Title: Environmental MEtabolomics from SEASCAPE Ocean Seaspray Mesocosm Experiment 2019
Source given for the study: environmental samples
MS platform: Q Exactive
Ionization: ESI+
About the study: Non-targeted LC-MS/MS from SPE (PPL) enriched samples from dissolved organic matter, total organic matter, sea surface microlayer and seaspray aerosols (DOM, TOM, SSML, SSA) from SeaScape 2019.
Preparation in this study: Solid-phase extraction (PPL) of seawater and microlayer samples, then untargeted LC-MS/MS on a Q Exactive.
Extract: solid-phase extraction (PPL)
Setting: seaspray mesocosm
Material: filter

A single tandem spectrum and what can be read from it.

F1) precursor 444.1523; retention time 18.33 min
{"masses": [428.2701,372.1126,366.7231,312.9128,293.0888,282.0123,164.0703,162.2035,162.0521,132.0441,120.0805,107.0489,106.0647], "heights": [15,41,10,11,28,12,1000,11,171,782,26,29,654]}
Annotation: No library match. Formula candidates: C18H27N3O8P+ (85% of fragment height); C23H23N3NaO5+ (85% of fragment height). Low-mass fragments fit 106.0647 C7H8N+.
